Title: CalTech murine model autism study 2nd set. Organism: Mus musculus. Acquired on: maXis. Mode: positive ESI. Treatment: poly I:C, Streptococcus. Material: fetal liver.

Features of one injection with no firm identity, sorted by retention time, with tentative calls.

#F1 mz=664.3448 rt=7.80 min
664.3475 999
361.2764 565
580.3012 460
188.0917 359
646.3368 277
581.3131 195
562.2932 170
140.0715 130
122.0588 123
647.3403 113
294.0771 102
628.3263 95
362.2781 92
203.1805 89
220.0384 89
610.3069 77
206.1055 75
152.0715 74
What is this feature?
Likely formula C31H54NO12P ([M+H]+, ion C31H55NO12P+).
Peaks: 122.0588 C7H8NO+ | 188.0917 C8H14NO4+ | 203.1805 C15H23+ | 294.0771 C17H12NO4+ | 361.2764 C26H35N+• | 562.2932 C30H45NO7P+ | 580.3012 C30H47NO8P+ loss of CH8O4 | 581.3131 C30H48NO8P+• | 610.3069 C28H51O12P+• | 628.3263 C31H51NO10P+ loss of 2 H2O | 646.3368 C31H53NO11P+ loss of H2O | 664.3475 precursor
Ranked candidates for C31H54NO12P [M+H]+: CCCCCC=CCC=CCC=CCC=CCCCC(=O)OC(CO)COP(=O)(O)OCCNCC1(O)OCC(O)C(O)C1O (in silico), p=13% | CCCCCC=CCC=CCC=CCC=CCCCC(=O)OCC(O)COP(=O)(O)OCCNCC1(O)OCC(O)C(O)C1O (in silico), p=6% | not listed, p=81%

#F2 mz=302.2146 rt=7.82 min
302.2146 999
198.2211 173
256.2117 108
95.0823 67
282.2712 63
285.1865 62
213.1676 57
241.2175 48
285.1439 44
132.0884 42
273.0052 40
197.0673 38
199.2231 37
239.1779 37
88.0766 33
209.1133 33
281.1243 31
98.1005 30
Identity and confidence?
Ion formula probably C16H32NO2S+. A better scan would help confirm this.

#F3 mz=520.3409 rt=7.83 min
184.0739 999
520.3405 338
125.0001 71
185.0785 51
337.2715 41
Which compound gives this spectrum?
Probably LPC 18:2, C26H50NO7P, as [M+H]+.
Peaks: 125.0001 C2H6O4P+ | 184.0739 C5H15NO4P+ | 337.2715 C21H37O3+ | 520.3405 precursor

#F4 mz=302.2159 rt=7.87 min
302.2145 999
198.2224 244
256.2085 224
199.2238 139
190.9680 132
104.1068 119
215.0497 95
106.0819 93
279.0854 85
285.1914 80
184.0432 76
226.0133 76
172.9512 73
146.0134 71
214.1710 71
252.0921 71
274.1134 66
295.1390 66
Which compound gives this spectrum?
Ion formula probably C16H32NO2S+. A better scan would help confirm this.

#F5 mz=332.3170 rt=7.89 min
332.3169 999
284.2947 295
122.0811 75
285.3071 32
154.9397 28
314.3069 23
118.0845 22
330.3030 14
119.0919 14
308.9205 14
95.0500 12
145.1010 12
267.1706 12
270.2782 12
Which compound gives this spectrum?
Ion formula probably C19H42NO3+.
Peaks: 95.0500 C6H7O+ | 122.0811 C4H12NO3+ | 270.2782 C17H36NO+ loss of C2H6O2 | 284.2947 C18H38NO+ loss of CH4O2 | 314.3069 C19H40NO2+ loss of H2O | 332.3169 precursor

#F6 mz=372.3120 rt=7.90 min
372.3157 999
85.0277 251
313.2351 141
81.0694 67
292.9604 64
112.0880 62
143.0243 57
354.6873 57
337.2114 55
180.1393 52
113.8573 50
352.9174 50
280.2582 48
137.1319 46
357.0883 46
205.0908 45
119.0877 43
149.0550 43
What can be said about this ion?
Small ions: 137.1319 C10H17+, 85.0277 C4H5O2+, 81.0694 C6H9+. Candidate ion formulas, none certain: C21H42NO4+ (37% of fragment height). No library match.

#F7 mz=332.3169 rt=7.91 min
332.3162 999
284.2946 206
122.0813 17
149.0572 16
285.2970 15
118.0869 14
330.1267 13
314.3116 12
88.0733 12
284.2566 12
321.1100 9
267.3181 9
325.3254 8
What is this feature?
Ion formula C19H42NO3+; adduct and structure open. A better scan would help confirm this.
Peaks: 118.0869 C5H12NO2+ | 122.0813 C4H12NO3+ | 284.2566 C17H34NO2+ loss of C2H8O | 284.2946 C18H38NO+ loss of CH4O2 | 332.3162 precursor

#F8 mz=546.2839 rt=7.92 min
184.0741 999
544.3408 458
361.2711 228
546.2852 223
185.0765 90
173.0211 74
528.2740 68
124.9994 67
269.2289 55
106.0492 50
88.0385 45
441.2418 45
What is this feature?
Probably LPS 20:4, C26H44NO9P, as [M+H]+.
Peaks: 88.0385 C3H6NO2+ | 106.0492 C3H8NO3+ | 124.9994 C2H6O4P+ | 173.0211 C3H10O6P+ | 361.2711 C23H37O3+ | 441.2418 C23H38O6P+ | 528.2740 C26H43NO8P+ loss of H2O | 546.2852 precursor

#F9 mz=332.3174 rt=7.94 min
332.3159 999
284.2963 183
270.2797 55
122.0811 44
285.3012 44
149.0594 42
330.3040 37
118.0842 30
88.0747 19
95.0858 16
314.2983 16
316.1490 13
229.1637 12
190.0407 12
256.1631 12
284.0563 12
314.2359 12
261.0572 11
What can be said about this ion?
Ion formula C19H42NO3+; adduct and structure open. A better scan would help confirm this.

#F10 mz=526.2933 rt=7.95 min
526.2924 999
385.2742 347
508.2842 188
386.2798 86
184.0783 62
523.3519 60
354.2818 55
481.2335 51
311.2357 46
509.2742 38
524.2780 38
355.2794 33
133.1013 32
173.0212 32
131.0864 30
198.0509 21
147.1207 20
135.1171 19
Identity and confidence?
Ion formula probably C27H45NO7P+. Likely class: Glycerophospholipids.
Peaks: 131.0864 C10H11+ | 133.1013 C10H13+ | 135.1171 C10H15+ | 173.0212 C3H10O6P+ | 198.0509 C5H13NO5P+ | 385.2742 C25H37O3+ | 481.2335 C25H38O7P+ loss of C2H7N | 508.2842 C27H43NO6P+ loss of H2O | 526.2924 precursor

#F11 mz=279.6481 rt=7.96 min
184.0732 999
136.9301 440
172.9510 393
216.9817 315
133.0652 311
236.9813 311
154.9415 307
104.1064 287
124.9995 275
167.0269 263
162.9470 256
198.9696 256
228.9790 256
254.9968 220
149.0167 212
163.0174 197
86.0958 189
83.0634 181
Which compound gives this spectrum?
No formula scored well. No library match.

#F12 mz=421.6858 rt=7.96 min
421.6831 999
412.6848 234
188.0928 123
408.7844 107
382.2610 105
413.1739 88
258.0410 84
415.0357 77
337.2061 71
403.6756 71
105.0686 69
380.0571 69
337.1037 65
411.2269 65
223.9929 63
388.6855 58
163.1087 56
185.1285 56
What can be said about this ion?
Neutral losses: H2O to 403.6756. No formula scored well. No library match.

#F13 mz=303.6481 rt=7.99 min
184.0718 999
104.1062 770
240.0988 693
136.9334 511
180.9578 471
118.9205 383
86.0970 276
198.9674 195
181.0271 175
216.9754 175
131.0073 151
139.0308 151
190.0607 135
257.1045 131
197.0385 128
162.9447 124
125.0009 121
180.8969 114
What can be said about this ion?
Small ions: 86.0970 C5H12N+. No formula scored well. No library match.

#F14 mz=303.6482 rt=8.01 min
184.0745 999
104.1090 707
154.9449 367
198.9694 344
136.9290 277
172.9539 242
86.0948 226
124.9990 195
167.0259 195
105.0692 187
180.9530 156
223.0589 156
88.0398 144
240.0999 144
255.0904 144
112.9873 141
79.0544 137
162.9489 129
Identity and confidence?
Small ions: 88.0398 C3H6NO2+, 79.0544 C6H7+. No formula scored well. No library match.

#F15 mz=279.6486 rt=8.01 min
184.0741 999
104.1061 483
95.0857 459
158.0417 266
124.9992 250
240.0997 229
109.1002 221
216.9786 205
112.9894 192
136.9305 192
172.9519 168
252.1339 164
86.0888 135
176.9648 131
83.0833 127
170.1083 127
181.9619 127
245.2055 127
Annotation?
No formula scored well. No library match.

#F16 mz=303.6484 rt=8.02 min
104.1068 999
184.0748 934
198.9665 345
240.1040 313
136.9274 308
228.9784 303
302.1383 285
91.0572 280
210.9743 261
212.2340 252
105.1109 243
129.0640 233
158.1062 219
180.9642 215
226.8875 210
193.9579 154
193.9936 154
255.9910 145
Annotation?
No formula scored well. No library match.

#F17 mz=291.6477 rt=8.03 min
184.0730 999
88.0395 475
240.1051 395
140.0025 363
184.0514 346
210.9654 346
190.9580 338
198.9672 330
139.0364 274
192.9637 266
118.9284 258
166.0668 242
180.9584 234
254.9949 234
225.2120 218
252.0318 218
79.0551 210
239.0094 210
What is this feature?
Small ions: 88.0395 C3H6NO2+, 79.0551 C6H7+. No formula scored well. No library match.

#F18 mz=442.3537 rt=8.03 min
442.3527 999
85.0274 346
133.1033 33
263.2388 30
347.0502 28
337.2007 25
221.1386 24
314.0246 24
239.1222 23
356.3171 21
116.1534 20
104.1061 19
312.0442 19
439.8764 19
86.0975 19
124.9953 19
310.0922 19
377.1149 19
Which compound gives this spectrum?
Ion formula probably C25H48NO5+. Likely class: Fatty Acyls.
Peaks: 85.0274 C4H5O2+ | 104.1061 C5H14NO+ | 356.3171 C21H42NO3+ loss of C4H6O2 | 442.3527 precursor

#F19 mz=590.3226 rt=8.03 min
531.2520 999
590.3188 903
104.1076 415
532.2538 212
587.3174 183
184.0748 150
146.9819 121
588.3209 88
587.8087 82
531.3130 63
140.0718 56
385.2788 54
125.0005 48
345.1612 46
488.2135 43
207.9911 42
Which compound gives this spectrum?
Ion formula C30H50NNaO7P+; adduct and structure open.

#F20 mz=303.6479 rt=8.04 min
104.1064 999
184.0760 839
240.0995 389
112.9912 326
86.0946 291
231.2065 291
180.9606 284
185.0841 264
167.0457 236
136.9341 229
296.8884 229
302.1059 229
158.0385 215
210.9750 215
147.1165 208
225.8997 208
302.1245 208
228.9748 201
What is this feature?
No formula scored well. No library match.

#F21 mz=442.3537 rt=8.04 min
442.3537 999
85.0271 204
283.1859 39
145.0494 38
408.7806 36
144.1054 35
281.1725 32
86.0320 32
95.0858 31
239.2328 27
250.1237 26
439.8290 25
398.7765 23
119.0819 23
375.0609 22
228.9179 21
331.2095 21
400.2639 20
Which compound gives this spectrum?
Ion formula C25H48NO5+; adduct and structure open.

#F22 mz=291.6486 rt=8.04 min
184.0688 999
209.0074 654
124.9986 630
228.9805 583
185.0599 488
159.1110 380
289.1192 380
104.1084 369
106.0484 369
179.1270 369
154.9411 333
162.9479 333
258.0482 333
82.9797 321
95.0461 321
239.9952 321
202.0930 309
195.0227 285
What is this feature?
No formula scored well. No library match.

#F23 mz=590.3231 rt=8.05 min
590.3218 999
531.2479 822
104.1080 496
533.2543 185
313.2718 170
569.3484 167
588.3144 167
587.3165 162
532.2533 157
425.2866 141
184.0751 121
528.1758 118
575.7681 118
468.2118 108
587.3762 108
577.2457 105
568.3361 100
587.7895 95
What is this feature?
Probably LPC 22:6, C30H50NO7P, as [M+Na]+.

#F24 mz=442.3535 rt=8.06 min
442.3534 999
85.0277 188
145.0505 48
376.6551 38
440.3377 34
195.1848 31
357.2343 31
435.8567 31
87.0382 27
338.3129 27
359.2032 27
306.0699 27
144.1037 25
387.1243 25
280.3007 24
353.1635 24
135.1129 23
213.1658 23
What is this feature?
Ion formula probably C25H48NO5+.

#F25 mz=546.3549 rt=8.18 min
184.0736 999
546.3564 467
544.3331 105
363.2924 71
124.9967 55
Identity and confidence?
Ion formula C26H54NNaO7P+; adduct and structure open. Likely class: Glycerophospholipids. A better scan would help confirm this.
